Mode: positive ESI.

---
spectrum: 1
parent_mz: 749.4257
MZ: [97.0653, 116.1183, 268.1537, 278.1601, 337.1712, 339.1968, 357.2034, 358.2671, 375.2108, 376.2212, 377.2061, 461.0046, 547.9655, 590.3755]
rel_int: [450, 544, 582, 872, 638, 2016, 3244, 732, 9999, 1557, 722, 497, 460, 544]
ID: Best ion formula, uncertain: C44H61O10+. This ion alone may not settle the call. RT 8.7 min.
Fragment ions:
- 97.0653 C6H9O+
- 357.2034 C22H29O4+
- 375.2108 C29H27+
- 377.2061 C25H29O3+

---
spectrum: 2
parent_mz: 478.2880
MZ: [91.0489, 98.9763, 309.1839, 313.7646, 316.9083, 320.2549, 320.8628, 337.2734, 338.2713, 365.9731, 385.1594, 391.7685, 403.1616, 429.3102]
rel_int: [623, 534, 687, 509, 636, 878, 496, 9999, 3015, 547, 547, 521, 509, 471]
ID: Best ion formula, uncertain: C23H45NO7P+. Class: Glycerophospholipids. RT 14.4 min.
Fragment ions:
- 309.1839 C14H30O5P+
- 337.2734 C21H37O3+

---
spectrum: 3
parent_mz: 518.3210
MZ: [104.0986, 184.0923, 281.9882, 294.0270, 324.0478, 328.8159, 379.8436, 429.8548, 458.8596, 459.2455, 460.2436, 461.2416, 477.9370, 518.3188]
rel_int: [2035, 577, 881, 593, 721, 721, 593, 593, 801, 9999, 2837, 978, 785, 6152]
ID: Tentatively the lipid LPC 16:0 or its isomer PC O-16:0 (C24H50NO7P, [M+Na]+). RT 15.2 min.
Fragment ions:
- 184.0923 C7H15NNaO3+
- 459.2455 C21H41NaO7P+ (C3H9N lost)
- 460.2436 C20H40NNaO7P+ (C4H10 lost)
- 518.3188 C24H50NNaO7P+ precursor

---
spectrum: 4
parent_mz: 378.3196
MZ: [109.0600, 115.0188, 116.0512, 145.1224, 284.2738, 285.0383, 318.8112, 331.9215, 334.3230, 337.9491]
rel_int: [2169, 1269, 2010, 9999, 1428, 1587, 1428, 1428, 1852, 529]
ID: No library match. Candidate ion formulas, none certain: C20H44NO5+ (score 0.08, explains 30%). RT 13.7 min.

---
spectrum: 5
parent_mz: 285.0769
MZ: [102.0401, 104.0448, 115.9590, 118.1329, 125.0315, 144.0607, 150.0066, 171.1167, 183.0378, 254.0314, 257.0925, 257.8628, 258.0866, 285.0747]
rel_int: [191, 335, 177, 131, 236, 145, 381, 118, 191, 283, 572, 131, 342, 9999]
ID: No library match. Formula: undetermined. RT 9.5 min.

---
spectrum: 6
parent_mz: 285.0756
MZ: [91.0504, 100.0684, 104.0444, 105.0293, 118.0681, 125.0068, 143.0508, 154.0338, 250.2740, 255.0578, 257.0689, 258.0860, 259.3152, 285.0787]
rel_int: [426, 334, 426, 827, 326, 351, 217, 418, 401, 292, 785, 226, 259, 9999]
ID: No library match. Formula: undetermined. RT 17.7 min.

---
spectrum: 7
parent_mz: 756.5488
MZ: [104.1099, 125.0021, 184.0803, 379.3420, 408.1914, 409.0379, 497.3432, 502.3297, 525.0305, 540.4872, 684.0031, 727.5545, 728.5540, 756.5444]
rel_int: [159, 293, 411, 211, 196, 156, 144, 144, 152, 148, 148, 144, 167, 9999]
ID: Best ion formula, uncertain: C42H79NO8P+. RT 18.1 min.

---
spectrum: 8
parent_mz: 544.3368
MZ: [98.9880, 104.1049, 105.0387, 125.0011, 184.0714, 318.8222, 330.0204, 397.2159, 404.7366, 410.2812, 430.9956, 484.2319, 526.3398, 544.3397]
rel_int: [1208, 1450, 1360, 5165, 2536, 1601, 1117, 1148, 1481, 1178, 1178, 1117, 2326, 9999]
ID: Best ion formula, uncertain: C28H51NO7P+. RT 14.4 min.

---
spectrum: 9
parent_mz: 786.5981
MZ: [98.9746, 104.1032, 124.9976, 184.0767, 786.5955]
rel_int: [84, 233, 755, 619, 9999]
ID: Ion formula C44H85NO8P+; adduct and structure open. RT 16.5 min.

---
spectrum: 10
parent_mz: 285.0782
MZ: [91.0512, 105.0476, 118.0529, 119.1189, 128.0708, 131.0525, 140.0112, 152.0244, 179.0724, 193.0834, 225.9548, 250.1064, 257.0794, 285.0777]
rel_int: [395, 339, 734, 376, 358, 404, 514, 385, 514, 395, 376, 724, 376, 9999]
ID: Best ion formula, uncertain: C16H14ClN2O+. A better scan would help confirm this. RT 12.1 min.

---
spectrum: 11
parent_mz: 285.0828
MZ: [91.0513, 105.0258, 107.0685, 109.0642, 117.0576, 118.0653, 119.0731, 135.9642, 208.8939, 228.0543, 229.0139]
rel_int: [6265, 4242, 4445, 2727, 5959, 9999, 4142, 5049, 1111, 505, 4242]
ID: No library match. Candidate ion formulas, none certain: C8H18N2O7P+ (score 0.10, explains 73%). Low-mass fragments fit 118.0653 C8H8N+, 107.0685 C4H11O3+. RT 11.1 min.

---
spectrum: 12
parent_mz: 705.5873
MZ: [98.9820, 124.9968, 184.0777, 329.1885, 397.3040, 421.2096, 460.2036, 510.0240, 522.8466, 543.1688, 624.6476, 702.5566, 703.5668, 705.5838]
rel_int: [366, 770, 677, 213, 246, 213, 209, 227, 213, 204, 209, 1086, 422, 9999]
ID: Best ion formula, uncertain: C39H82N2O6P+. RT 17.5 min.

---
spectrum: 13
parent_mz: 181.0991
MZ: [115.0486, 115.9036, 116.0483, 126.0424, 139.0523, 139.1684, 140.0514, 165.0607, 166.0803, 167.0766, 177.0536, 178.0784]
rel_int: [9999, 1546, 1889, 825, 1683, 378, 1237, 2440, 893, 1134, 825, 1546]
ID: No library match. Formula: undetermined. Neutral losses: C3H6 to 139.0523. RT 11.6 min.

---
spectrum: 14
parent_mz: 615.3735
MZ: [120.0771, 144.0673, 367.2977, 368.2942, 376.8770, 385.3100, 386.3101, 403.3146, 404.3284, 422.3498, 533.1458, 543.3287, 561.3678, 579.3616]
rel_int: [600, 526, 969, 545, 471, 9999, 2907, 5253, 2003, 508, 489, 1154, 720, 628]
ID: C32H55O11+; most likely C32H54O11 as [M+H]+. No structure assigned. RT 10.1 min.
Fragment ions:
- 385.3100 C26H41O2+
- 543.3287 C32H47O7+ (H8O4 lost)

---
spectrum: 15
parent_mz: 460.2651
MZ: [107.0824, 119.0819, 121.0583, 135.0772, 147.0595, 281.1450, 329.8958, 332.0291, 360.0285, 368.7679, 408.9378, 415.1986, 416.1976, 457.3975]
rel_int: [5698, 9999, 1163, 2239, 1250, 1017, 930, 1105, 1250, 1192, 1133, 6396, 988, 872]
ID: Best ion formula, uncertain: C26H38NO6+. Some main peaks are unassigned, so the spectrum may be mixed. RT 12.8 min.

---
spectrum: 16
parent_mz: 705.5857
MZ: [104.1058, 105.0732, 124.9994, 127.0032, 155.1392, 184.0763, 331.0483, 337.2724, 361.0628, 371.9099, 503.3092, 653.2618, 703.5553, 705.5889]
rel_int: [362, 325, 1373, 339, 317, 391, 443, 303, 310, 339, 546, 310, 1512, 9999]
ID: Best ion formula, uncertain: C39H82N2O6P+. RT 18.1 min.

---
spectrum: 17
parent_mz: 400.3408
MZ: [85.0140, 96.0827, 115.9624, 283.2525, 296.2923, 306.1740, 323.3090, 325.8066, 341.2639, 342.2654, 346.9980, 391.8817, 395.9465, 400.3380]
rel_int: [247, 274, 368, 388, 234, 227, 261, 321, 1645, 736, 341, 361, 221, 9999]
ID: Ion formula C23H46NO4+; adduct and structure open. RT 15.6 min.

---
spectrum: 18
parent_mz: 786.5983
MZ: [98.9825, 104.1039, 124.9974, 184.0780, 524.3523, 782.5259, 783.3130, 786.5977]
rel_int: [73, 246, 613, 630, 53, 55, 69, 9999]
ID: Ion formula C44H85NO8P+; adduct and structure open. RT 16.1 min.

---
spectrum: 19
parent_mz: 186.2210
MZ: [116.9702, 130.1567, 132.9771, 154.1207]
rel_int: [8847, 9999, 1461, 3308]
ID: Best ion formula, uncertain: C12H28N+. Some main peaks are unassigned, so the spectrum may be mixed. RT 17.7 min.

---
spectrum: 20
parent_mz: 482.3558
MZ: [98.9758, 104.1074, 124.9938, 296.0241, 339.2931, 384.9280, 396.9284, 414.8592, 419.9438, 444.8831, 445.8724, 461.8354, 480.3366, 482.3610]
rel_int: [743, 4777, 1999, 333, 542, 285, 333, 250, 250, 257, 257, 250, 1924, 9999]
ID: Ion formula C24H53NO6P+; adduct and structure open. A better scan would help confirm this. RT 15.8 min.

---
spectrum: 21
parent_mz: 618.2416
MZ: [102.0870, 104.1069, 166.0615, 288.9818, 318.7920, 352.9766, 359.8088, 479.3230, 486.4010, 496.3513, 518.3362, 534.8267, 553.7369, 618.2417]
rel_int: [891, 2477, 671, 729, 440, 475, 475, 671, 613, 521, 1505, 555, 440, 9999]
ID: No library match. Formula: undetermined. Low-mass fragments fit 104.1069 C5H14NO+. RT 15.4 min.

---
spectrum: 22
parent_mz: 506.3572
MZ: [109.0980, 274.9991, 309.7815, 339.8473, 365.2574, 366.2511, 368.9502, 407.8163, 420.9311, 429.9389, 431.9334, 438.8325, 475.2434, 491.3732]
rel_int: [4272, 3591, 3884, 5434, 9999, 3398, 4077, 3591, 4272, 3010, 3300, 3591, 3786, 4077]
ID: Best ion formula, uncertain: C26H53NO6P+. This ion alone may not settle the call. Some main peaks are unassigned, so the spectrum may be mixed. RT 17.3 min.

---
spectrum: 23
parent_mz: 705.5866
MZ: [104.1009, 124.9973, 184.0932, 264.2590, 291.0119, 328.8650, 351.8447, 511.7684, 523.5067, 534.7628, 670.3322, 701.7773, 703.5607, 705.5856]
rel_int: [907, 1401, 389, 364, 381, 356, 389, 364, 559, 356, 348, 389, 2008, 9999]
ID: Best ion formula, uncertain: C39H82N2O6P+. RT 17.0 min.

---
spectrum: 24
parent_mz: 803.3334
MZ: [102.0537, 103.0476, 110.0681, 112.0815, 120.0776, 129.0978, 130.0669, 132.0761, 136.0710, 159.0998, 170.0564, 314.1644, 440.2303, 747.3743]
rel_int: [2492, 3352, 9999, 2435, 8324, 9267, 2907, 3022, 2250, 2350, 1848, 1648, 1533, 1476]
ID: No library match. Formula: undetermined. Low-mass fragments fit 102.0537 C4H8NO2+. RT 12.3 min.

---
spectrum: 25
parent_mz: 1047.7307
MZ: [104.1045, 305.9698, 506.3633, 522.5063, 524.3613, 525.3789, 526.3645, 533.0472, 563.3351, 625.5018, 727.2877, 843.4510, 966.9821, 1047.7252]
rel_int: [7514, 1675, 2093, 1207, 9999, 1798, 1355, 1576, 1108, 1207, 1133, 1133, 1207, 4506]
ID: Ion formula C52H109N2O14P2+; adduct and structure open. A better scan would help confirm this. Some main peaks are unassigned, so the spectrum may be mixed. RT 17.3 min.

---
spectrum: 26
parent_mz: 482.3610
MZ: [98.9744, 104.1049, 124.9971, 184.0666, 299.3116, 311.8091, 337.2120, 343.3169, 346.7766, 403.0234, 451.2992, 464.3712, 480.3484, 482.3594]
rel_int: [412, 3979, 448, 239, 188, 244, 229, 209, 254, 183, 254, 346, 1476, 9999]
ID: Best ion formula, uncertain: C24H53NO6P+. A better scan would help confirm this. RT 15.9 min.

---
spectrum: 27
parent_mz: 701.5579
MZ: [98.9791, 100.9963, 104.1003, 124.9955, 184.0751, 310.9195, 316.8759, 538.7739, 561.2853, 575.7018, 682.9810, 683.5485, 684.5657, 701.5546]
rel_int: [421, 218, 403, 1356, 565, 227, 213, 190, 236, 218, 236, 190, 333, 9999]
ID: Best ion formula, uncertain: C39H78N2O6P+. RT 14.6 min.

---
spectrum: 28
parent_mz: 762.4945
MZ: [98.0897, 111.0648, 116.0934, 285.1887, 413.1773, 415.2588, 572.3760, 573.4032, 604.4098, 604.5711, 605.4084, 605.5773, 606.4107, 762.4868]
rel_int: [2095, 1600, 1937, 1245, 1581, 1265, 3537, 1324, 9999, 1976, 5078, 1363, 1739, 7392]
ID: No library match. Formula: undetermined. Low-mass fragments fit 111.0648 C4H7N4+. RT 10.5 min.

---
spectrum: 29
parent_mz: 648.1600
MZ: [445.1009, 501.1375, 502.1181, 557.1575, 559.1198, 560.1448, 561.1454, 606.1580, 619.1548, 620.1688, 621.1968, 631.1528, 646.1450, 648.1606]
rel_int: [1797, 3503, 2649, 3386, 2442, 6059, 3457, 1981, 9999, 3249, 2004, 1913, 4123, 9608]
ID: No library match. Formula: undetermined. Neutral losses: CO to 620.1688. RT 12.9 min.

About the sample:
Organism or sample type: Homo sapiens
Mass spectrometer: micrOTOF-Q II
Sample: method: reverse phase C18, ESI positive, micrOTOF-Q II; material: blood; extract: acetonitrile-methanol (1:1); clinical group: COVID-19 (SARS-CoV-2), hospitalized
Project: Randomized clinical trial for the treatment of moderate to severe cases of the disease caused by the new coronavirus-2019 with chloroquine and placebo versus chloroquine and colchicine
